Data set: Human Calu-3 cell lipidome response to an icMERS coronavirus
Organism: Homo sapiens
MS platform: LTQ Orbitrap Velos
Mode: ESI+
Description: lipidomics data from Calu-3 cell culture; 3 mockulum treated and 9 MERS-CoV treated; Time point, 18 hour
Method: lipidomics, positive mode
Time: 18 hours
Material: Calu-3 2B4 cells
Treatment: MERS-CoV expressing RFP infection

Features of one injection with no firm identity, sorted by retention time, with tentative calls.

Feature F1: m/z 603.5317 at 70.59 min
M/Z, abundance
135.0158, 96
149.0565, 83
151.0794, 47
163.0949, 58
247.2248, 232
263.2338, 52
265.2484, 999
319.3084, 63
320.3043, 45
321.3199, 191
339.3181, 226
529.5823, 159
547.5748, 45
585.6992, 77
Composition C39H71O4+; not identified further. This scan alone may not settle the call. Some main peaks are unassigned, so the spectrum may be mixed.

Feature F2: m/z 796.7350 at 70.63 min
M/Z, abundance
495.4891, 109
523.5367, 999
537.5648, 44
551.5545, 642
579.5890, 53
Composition C49H98NO6+; not identified further. This scan alone may not settle the call.

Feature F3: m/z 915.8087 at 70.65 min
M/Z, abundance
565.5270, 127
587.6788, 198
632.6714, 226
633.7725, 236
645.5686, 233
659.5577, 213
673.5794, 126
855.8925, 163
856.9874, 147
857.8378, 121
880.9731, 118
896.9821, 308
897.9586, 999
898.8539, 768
Tentative composition C57H107N2O6+. This ion alone may not settle the call.

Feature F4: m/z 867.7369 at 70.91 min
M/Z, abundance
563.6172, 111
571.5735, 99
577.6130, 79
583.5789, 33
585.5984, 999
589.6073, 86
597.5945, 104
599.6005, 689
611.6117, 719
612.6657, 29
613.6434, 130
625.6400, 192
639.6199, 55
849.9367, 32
C54H100NaO6+; most likely C54H100O6 as [M+Na]+. No structure assigned. Likely class: Glycerolipids. This scan alone may not settle the call. Confidence 0.91.
Peak formulas, by exact mass: 585.5984 = C41H77O+

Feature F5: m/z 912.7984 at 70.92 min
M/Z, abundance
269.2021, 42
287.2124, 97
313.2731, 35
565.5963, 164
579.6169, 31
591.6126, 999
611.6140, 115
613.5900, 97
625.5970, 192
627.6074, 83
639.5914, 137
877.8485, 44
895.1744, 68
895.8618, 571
Tentative composition C58H106NO6+. This scan alone may not settle the call.

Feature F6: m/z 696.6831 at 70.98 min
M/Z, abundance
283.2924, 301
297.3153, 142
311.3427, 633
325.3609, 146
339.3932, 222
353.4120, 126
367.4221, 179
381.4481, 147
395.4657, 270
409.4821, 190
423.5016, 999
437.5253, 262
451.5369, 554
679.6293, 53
Tentative composition C44H90NO4+. This scan alone may not settle the call. Some main peaks are unassigned, so the spectrum may be mixed.

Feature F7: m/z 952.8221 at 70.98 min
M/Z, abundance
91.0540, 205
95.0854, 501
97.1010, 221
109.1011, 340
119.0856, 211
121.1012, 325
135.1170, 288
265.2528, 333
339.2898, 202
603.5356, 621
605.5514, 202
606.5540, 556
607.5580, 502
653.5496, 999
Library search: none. No confident formula. Small ions: 135.1170 C10H15+, 121.1012 C9H13+, 119.0856 C9H11+, 109.1011 C8H13+, 97.1010 C7H13+, 95.0854 C7H11+, 91.0540 C7H7+.

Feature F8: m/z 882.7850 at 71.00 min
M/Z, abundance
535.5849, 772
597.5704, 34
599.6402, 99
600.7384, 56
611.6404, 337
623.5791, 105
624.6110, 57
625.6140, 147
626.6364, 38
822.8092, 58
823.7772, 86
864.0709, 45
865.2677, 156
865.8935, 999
Tentative composition C57H104NO5+. This scan alone may not settle the call.

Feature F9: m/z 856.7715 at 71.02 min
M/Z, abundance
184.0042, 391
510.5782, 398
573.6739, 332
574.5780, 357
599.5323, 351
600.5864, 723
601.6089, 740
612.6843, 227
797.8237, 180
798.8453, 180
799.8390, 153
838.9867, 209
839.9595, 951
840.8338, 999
Tentative composition C55H102NO5+. This scan alone may not settle the call.

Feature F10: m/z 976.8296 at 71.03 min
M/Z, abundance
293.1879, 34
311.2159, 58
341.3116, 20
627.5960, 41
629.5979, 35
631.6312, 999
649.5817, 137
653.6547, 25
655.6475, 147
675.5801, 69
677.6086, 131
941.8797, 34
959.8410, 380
Composition C63H110NO6+; not identified further. This scan alone may not settle the call.

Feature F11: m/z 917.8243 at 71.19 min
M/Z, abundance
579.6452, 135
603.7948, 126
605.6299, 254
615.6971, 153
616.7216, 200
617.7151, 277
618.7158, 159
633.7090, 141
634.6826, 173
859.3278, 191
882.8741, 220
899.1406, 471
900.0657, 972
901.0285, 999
Tentative composition C57H109N2O6+. This scan alone may not settle the call.

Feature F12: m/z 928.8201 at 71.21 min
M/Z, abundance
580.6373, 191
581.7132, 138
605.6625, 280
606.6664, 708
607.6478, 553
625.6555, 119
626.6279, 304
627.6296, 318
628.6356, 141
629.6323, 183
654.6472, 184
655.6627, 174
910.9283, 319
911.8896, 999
Composition C59H108NO6+; not identified further. The selected precursor is its M+2 isotope peak.

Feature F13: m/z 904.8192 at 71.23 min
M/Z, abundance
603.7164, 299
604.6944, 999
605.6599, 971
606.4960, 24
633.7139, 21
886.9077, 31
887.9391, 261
Composition C57H108NO6+; not identified further. The selected precursor is its M+2 isotope peak.

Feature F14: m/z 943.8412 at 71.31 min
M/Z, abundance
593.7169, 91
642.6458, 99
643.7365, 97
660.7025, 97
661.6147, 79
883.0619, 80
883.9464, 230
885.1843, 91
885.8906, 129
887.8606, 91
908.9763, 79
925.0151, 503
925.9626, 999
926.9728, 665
Tentative composition C59H111N2O6+. This ion alone may not settle the call. Some main peaks are unassigned, so the spectrum may be mixed.

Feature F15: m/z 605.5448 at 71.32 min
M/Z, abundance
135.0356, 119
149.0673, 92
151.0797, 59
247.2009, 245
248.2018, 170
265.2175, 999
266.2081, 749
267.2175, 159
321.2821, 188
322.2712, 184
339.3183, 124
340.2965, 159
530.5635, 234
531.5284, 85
Tentative composition C39H73O4+. This scan alone may not settle the call.

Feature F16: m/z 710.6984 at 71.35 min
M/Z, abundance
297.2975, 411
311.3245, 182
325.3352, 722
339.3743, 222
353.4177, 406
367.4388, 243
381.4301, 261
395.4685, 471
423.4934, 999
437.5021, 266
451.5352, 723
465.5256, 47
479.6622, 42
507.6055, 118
Tentative composition C45H92NO4+.

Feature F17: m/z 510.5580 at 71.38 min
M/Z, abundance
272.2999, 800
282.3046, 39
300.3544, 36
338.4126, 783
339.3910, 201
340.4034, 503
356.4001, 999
Composition C34H72NO+; not identified further. This scan alone may not settle the call. Some main peaks are unassigned, so the spectrum may be mixed.

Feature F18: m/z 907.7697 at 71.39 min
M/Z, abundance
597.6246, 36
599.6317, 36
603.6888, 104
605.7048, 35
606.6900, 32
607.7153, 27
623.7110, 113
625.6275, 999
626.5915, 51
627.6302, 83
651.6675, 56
Tentative composition C57H104NaO6+. Confidence 0.60.
Peak formulas, by exact mass: 651.6675 = C43H87O3+

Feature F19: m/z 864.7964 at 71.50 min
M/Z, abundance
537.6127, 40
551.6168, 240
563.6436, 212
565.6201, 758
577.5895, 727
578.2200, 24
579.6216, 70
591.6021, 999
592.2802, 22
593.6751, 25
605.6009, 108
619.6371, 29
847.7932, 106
Tentative composition C54H106NO6+. This scan alone may not settle the call.

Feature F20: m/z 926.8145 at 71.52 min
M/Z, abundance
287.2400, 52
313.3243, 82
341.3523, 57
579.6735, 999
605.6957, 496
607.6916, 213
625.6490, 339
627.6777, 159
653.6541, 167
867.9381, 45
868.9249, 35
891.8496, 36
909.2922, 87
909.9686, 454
Tentative composition C59H108NO6+.

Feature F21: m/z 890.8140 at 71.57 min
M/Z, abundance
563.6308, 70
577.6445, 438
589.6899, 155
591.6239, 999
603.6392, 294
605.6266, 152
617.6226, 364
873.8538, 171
Tentative composition C56H108NO6+.

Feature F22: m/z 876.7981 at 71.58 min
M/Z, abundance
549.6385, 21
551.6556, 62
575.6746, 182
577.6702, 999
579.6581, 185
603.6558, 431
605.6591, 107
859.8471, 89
Tentative composition C55H106NO6+. This scan alone may not settle the call.

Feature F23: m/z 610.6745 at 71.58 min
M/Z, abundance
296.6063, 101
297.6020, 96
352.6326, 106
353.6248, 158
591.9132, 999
Likely inorganic or metal-containing ion. This scan alone may not settle the call. Confidence 0.78.

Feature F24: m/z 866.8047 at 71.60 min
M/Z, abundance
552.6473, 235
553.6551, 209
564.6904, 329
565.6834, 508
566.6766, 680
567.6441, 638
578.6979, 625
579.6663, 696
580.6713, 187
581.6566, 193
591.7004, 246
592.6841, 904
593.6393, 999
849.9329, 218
Tentative composition C54H106NO6+. The selected precursor is its M+2 isotope peak.

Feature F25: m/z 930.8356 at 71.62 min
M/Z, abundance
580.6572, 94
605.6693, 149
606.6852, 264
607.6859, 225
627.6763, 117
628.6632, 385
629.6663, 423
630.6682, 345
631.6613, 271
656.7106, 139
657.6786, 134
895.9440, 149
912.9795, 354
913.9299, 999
Composition C59H110NO6+; not identified further. The selected precursor is its M+2 isotope peak.

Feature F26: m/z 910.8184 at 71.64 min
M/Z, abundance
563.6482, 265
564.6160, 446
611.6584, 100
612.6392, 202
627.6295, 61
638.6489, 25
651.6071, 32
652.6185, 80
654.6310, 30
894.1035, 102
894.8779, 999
Tentative composition C59H108NO5+. Some main peaks are unassigned, so the spectrum may be mixed.

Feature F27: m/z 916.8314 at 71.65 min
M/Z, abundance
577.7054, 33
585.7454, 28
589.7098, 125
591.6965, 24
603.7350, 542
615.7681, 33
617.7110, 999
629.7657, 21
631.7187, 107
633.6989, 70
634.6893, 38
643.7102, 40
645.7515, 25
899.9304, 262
Tentative composition C58H110NO6+.

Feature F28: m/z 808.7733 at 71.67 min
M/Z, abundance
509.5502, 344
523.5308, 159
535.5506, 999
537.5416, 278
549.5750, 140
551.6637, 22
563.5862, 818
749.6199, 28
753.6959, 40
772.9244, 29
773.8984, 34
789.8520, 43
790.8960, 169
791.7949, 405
Tentative composition C51H102NO5+. This scan alone may not settle the call.

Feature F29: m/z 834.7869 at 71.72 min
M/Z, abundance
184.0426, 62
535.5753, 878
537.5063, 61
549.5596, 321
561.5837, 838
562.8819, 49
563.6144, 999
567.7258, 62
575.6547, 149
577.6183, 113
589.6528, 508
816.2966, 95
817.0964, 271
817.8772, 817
Tentative composition C53H104NO5+. Confidence 0.82.
Peak formulas, by exact mass: 549.5596 = C37H73O2+ | 563.6144 = C39H79O+
